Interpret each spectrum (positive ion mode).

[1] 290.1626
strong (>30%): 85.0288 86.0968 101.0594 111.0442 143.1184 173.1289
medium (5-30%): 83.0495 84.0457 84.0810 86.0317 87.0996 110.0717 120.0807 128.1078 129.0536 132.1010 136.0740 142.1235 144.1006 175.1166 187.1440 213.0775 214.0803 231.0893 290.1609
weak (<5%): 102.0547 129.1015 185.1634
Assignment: Tentative formulas, best first: C14H20N5O2+, score 0.11. By mass alone: 143.1184 C7H15N2O+, 142.1235 C8H16NO+, 128.1078 C7H14NO+, 120.0807 C8H10N+, 86.0968 C5H12N+, 85.0288 C4H5O2+, 84.0810 C5H10N+, 83.0495 C5H7O+. Possible markers: 86.0968 (leucine or isoleucine immonium). RT 1.4 min.

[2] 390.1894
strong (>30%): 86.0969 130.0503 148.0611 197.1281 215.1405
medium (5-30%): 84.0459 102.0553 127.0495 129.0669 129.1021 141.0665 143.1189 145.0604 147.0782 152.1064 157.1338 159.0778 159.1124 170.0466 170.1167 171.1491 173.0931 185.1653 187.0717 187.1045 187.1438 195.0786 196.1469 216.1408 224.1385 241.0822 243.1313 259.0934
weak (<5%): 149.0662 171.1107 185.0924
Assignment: Tentatively Glu-Leu-Glu, CC(C)CC(NC(=O)C(N)CCC(=O)O)C(=O)NC(CCC(=O)O)C(=O)O or a related isomer (C16H27N3O8, [M+H]+). Confidence 0.50. RT 1.5 min.
Peak assignments: 86.0969 C5H12N+; 102.0553 C4H8NO2+; 127.0495 C5H7N2O2+; 129.0669 C5H9N2O2+; 129.1021 C6H13N2O+; 130.0503 C5H8NO3+; 141.0665 C6H9N2O2+; 143.1189 C7H15N2O+; 145.0604 C5H9N2O3+; 148.0611 C5H10NO4+; 152.1064 C9H14NO+; 157.1338 C8H17N2O+; 159.1124 C7H15N2O2+; 171.1491 C9H19N2O+; 173.0931 C7H13N2O3+; 185.0924 C8H13N2O3+; 185.1653 C10H21N2O+; 187.0717 C7H11N2O4+; 187.1438 C9H19N2O2+; 197.1281 C10H17N2O2+; 215.1405 C10H19N2O3+; 241.0822 C10H13N2O5+; 259.0934 C10H15N2O6+

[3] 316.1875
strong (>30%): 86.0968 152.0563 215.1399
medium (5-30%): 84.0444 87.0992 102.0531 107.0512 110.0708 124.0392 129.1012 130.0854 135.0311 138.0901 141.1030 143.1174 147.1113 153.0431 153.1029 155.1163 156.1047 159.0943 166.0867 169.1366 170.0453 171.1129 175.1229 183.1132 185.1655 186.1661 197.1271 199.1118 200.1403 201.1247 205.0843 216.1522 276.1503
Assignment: Ion formula probably C14H26N3O5+. Another ion of the same compound would help confirm this. Confidence 0.84. RT 1.5 min.
Peak assignments: 84.0444 C4H6NO+; 86.0968 C5H12N+; 110.0708 C5H8N3+; 124.0392 C6H6NO2+; 135.0311 C7H5NO2+•; 141.1030 C7H13N2O+; 143.1174 C7H15N2O+; 152.0563 C4H10NO5+; 153.0431 C7H7NO3+•; 153.1029 C8H13N2O+; 166.0867 C9H12NO2+; 170.0453 C7H8NO4+; 171.1129 C8H15N2O2+; 175.1229 C11H15N2+; 183.1132 C9H15N2O2+; 185.1655 C10H21N2O+; 200.1403 C9H18N3O2+; 201.1247 C9H17N2O3+; 215.1399 C10H19N2O3+

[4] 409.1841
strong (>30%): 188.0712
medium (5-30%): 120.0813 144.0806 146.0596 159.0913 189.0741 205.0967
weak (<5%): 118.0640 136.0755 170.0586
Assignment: Ion formula probably C19H30NaO8+. This spectrum alone may not be enough to confirm it. Much of the strong signal is not assigned to this ion. RT 2.5 min.

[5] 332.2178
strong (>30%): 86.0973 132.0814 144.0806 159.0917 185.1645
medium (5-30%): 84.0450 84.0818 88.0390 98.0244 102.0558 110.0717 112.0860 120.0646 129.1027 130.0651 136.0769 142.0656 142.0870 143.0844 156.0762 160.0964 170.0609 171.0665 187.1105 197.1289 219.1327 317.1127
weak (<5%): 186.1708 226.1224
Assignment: Ion formula probably C15H30N3O5+. This spectrum alone may not be enough to confirm it. Confidence 0.73. RT 2.7 min.
Peak assignments: 84.0450 C4H6NO+; 84.0818 C5H10N+; 86.0973 C5H12N+; 88.0390 C3H6NO2+; 98.0244 C4H4NO2+; 102.0558 C4H8NO2+; 110.0717 C5H8N3+; 129.1027 C6H13N2O+; 130.0651 C9H8N+; 132.0814 C9H10N+; 136.0769 C8H10NO+; 142.0656 C10H8N+; 142.0870 C7H12NO2+; 144.0806 C10H10N+; 156.0762 C6H10N3O2+; 159.0917 C10H11N2+; 170.0609 C11H8NO+; 185.1645 C10H21N2O+; 197.1289 C10H17N2O2+

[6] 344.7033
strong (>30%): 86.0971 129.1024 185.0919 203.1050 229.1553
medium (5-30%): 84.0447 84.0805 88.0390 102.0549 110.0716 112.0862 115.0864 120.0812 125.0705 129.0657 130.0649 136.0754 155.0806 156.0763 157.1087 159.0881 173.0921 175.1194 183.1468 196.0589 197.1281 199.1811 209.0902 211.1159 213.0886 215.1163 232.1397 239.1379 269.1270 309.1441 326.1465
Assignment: By mass alone: 130.0649 C9H8N+, 129.0657 C5H9N2O2+, 120.0812 C8H10N+, 115.0864 C5H11N2O+, 102.0549 C4H8NO2+, 88.0390 C3H6NO2+, 86.0971 C5H12N+, 84.0805 C5H10N+, 84.0447 C4H6NO+. Possible markers: 120.0812 (phenylalanine immonium), 86.0971 (leucine or isoleucine immonium), 84.0805 (lysine or pipecolate immonium). RT 2.9 min.

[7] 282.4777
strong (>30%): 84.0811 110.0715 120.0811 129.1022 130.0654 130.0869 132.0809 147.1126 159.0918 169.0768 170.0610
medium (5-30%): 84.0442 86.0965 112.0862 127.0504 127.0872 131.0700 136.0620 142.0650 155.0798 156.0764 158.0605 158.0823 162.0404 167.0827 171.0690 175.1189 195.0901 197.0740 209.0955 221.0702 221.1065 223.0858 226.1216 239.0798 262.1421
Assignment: No confident match or formula. RT 2.9 min.

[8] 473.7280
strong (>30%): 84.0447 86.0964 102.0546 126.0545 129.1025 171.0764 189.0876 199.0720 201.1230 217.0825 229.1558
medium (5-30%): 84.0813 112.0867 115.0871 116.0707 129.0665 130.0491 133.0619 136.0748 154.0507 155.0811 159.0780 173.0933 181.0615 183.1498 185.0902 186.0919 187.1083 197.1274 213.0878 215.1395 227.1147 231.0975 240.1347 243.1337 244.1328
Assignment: By mass alone: 171.0764 C7H11N2O3+, 154.0507 C7H8NO3+, 129.1025 C6H13N2O+, 116.0707 C5H10NO2+, 115.0871 C5H11N2O+, 112.0867 C5H10N3+, 102.0546 C4H8NO2+, 86.0964 C5H12N+, 84.0813 C5H10N+, 84.0447 C4H6NO+. Possible markers: 86.0964 (leucine or isoleucine immonium), 84.0813 (lysine or pipecolate immonium), 84.0447 (glutamate or glutamine fragment). RT 3.0 min.

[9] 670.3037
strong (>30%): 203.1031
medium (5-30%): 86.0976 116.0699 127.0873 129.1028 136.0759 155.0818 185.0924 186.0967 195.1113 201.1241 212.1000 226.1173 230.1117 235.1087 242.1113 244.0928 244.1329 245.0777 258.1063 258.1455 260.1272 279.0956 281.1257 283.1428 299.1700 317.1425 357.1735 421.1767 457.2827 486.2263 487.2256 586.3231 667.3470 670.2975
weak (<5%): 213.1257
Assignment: By mass alone: 136.0759 C8H10NO+, 129.1028 C6H13N2O+, 127.0873 C6H11N2O+. Possible markers: 136.0759 (tyrosine immonium). RT 3.0 min.

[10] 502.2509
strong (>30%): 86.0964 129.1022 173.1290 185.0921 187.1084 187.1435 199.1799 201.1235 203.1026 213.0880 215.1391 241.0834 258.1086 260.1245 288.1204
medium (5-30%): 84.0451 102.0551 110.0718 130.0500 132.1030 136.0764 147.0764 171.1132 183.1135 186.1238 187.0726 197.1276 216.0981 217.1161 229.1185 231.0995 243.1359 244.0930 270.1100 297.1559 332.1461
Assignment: Ion C21H36N5O9+, likely [M+H]+ of C21H35N5O9; structure open. A better scan would help confirm this. Confidence 0.92. RT 3.0 min.
Peak assignments: 84.0451 C4H6NO+; 86.0964 C5H12N+; 102.0551 C4H8NO2+; 110.0718 C5H8N3+; 129.1022 C6H13N2O+; 130.0500 C5H8NO3+; 132.1030 C6H14NO2+; 136.0764 C8H10NO+; 147.0764 C5H11N2O3+; 171.1132 C8H15N2O2+; 173.1290 C8H17N2O2+; 183.1135 C9H15N2O2+; 185.0921 C8H13N2O3+; 186.1238 C8H16N3O2+; 187.0726 C7H11N2O4+; 187.1084 C8H15N2O3+; 197.1276 C8H15N5O+•; 201.1235 C9H17N2O3+; 203.1026 C8H15N2O4+; 213.0880 C9H13N2O4+; 215.1391 C10H19N2O3+; 216.0981 C8H14N3O4+; 229.1185 C10H17N2O4+; 231.0995 C12H13N3O2+•; 241.0834 C10H13N2O5+; 243.1359 C14H17N3O+•; 244.0930 C9H14N3O5+; 258.1086 C10H16N3O5+; 260.1245 C10H18N3O5+; 270.1100 C11H16N3O5+; 288.1204 C11H18N3O6+; 332.1461 C13H22N3O7+
Possible structures for C21H35N5O9 [M+H]+ (probability): CCC(C)C(NC(=O)C(N)CCC(=O)O)C(=O)N1CCCC1C(=O)NC(CO)C(=O)NCC(=O)O (in silico) 0.10; CC(C)CC(NC(=O)C(N)CCC(=O)O)C(=O)N1CCCC1C(=O)NC(CO)C(=O)NCC(=O)O (in silico) 0.09; none of these 0.81

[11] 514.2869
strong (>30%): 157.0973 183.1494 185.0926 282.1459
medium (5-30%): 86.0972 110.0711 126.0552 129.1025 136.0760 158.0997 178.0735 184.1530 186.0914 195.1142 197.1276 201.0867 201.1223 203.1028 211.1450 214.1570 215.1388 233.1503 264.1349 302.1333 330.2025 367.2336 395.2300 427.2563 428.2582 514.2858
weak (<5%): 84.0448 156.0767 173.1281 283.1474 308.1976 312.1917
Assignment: Ion C23H40N5O8+, likely [M+H]+ of C23H39N5O8; structure open. Confidence 0.79. RT 3.1 min.
Peak assignments: 84.0448 C4H6NO+; 86.0972 C5H12N+; 110.0711 C5H8N3+; 126.0552 C6H8NO2+; 129.1025 C6H13N2O+; 136.0760 C8H10NO+; 156.0767 C6H10N3O2+; 157.0973 C7H13N2O2+; 173.1281 C8H17N2O2+; 178.0735 C7H8N5O+; 183.1494 C10H19N2O+; 185.0926 C8H13N2O3+; 186.0914 C12H12NO+; 195.1142 C10H15N2O2+; 201.0867 C8H13N2O4+; 203.1028 C8H15N2O4+; 211.1450 C11H19N2O2+; 215.1388 C10H19N2O3+; 233.1503 C10H21N2O4+; 264.1349 C13H18N3O3+; 282.1459 C13H20N3O4+; 308.1976 C16H26N3O3+; 312.1917 C15H26N3O4+; 330.2025 C15H28N3O5+; 395.2300 C19H31N4O5+; 427.2563 C20H35N4O6+ (loss of C3H5NO2); 514.2858 precursor
Possible structures for C23H39N5O8 [M+H]+ (probability): CCC(C)C(NC(=O)C1CCCN1C(=O)C1CCCN1C(=O)C(N)CO)C(=O)NC(C(=O)O)C(C)O (in silico) 0.10; CC(C)CC(NC(=O)C1CCCN1C(=O)C1CCCN1C(=O)C(N)CO)C(=O)NC(C(=O)O)C(C)O (in silico) 0.06; none of these 0.84

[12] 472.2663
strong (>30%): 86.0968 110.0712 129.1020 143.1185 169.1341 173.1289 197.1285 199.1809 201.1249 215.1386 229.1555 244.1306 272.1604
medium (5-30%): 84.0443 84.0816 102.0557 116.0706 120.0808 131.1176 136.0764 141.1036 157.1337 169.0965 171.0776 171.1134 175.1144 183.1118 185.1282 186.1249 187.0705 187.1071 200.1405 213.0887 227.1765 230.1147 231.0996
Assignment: Tentative formulas, best first: C22H38N3O8+, score 0.21. By mass alone: 173.1289 C8H17N2O2+, 171.1134 C8H15N2O2+, 169.1341 C9H17N2O+, 143.1185 C7H15N2O+, 136.0764 C8H10NO+, 120.0808 C8H10N+, 116.0706 C5H10NO2+, 110.0712 C5H8N3+, 102.0557 C4H8NO2+, 86.0968 C5H12N+, 84.0816 C5H10N+, 84.0443 C4H6NO+. Possible markers: 136.0764 (tyrosine immonium), 120.0808 (phenylalanine immonium), 110.0712 (histidine immonium). RT 3.1 min.

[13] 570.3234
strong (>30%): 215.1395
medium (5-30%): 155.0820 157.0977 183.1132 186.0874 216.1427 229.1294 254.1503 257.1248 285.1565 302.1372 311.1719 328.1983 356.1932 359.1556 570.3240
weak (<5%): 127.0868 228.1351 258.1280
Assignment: Ion C25H44N7O8+, likely [M+H]+ of C25H43N7O8; structure open. Likely class: Polypeptides. Confidence 0.73. RT 3.3 min.
Peak assignments: 127.0868 C6H11N2O+; 155.0820 C7H11N2O2+; 157.0977 C7H13N2O2+; 183.1132 C9H15N2O2+; 186.0874 C7H12N3O3+; 215.1395 C10H19N2O3+; 228.1351 C10H18N3O3+; 229.1294 C9H17N4O3+; 254.1503 C12H20N3O3+; 302.1372 C13H16N7O2+; 356.1932 C15H26N5O5+; 570.3240 precursor

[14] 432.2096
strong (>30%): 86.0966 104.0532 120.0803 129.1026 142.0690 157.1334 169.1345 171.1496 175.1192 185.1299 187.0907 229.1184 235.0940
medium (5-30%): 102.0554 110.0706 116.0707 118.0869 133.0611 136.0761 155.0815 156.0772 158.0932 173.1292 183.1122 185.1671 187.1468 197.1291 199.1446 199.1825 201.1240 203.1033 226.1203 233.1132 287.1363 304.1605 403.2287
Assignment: By mass alone: 169.1345 C9H17N2O+, 136.0761 C8H10NO+, 129.1026 C6H13N2O+, 120.0803 C8H10N+, 118.0869 C5H12NO2+, 116.0707 C5H10NO2+, 102.0554 C4H8NO2+, 86.0966 C5H12N+. Possible markers: 136.0761 (tyrosine immonium), 120.0803 (phenylalanine immonium), 86.0966 (leucine or isoleucine immonium). RT 3.3 min.

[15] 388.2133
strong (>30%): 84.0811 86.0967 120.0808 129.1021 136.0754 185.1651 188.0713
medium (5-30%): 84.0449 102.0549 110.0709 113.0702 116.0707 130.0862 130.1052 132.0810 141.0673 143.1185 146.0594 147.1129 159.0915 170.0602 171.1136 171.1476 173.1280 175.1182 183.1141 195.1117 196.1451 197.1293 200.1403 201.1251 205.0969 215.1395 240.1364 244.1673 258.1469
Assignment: By mass alone: 159.0915 C10H11N2+, 147.1129 C6H15N2O2+, 143.1185 C7H15N2O+, 132.0810 C9H10N+, 120.0808 C8H10N+, 116.0707 C5H10NO2+, 110.0709 C5H8N3+, 102.0549 C4H8NO2+, 86.0967 C5H12N+, 84.0811 C5H10N+, 84.0449 C4H6NO+. Possible markers: 159.0915 (tryptophan immonium), 120.0808 (phenylalanine immonium), 110.0709 (histidine immonium). RT 3.3 min.

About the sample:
Source: Kyphosus
Mass spectrometer: maXis
Preparation in this study: Digesta homogenized in 50% MeOH/H2O (1:20 w/v), extracted at 4 C, dried, reconstituted with sulfadimethoxine internal standard. Kinetex polar C18 column, water/acetonitrile with 0.1% formic acid, Bruker maXis HD qToF, ESI positive, DDA.
This injection: material: gut digesta; gut section: midgut 3; extract: 50% MeOH/H2O; method: polar C18, ESI positive, DDA, maXis HD
Data set: Fishgut Samples from Kona June 2019
